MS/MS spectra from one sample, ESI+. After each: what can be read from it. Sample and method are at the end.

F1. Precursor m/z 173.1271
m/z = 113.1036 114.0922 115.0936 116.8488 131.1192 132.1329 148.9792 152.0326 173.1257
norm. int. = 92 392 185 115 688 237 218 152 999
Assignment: Small ions: 131.1192 C6H15N2O+. Retention 47 s.

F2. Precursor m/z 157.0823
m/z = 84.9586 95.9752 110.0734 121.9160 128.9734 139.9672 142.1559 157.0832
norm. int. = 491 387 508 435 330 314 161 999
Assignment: Best ion formula, uncertain: C6H14NaO3+. Another ion of the same compound would help confirm this. Some main peaks are unassigned, so the spectrum may be mixed. Retention 69 s.

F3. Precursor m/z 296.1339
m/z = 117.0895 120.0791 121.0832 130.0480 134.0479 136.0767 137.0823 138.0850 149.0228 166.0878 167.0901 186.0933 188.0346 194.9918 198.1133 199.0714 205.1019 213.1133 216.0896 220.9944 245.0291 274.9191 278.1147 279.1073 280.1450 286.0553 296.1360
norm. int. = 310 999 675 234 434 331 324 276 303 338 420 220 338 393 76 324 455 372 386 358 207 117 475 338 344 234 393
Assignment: Neutral losses: NH3 to 279.1073, C5H7NO3 to 167.0901. Retention 121 s.

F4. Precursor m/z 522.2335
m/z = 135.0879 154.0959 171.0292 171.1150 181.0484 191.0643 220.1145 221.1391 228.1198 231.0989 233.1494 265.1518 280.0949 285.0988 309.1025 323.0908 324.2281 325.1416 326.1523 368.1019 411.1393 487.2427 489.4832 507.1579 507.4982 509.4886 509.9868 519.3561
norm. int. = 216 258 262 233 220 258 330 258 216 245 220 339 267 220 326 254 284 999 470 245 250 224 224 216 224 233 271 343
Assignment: Not annotated. Retention 249 s.

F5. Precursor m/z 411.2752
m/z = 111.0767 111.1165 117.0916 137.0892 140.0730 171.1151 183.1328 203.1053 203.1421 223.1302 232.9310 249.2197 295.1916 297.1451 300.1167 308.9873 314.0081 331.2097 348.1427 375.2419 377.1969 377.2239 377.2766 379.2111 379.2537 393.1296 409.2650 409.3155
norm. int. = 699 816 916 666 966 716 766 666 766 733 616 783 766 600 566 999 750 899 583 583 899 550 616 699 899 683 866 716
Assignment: Neutral losses: C6H10O5 to 249.2197. Small ions: 111.1165 C8H15+. Retention 302 s.

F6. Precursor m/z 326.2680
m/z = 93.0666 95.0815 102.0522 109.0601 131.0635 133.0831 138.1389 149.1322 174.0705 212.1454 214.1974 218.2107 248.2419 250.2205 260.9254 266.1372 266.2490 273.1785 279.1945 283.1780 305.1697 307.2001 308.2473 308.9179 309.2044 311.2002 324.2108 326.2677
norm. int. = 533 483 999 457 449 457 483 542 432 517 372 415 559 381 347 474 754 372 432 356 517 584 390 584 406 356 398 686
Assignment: Best ion formula, uncertain: C19H36NO3+. Another ion of the same compound would help confirm this. Some main peaks are unassigned, so the spectrum may be mixed. Retention 317 s.

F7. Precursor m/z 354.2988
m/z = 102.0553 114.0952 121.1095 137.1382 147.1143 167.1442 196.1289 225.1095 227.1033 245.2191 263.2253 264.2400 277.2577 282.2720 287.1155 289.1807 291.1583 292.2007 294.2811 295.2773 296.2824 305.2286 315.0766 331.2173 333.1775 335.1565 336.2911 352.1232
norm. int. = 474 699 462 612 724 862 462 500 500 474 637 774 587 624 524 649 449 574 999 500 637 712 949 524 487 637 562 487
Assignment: Small ions: 167.1442 C11H19O+, 102.0553 C4H8NO2+. Retention 356 s.

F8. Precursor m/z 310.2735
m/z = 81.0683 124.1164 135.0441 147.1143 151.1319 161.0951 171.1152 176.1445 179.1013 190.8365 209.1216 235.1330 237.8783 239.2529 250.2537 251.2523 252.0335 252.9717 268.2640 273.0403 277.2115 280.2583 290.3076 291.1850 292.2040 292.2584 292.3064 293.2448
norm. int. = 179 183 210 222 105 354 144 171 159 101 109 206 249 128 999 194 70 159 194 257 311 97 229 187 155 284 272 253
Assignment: The ion is C19H36NO2+. Retention 373 s.

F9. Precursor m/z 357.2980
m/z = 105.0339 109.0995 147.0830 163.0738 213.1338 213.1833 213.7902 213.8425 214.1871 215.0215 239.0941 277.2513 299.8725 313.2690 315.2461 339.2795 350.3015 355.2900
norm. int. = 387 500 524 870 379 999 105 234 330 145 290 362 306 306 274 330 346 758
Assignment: Best ion formula, uncertain: C21H41O4+. A better scan would help confirm this. Some main peaks are unassigned, so the spectrum may be mixed. Retention 507 s.

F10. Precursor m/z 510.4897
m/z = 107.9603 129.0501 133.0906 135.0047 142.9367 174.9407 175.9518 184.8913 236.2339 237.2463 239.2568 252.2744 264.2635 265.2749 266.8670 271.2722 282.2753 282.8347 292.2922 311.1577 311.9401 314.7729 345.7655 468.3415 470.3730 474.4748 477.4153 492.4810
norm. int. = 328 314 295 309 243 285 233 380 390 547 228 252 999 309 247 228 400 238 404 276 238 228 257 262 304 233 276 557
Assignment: Best ion formula, uncertain: C32H64NO3+. Some main peaks are unassigned, so the spectrum may be mixed. Retention 587 s.

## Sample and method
Source: Homo sapiens
MS platform: maXis
Treatment: personal products resumed
Method: C18 positive ESI, maXis Q-TOF
Time: week 8
Clinical group: healthy
Material: skin swab, Foot
Data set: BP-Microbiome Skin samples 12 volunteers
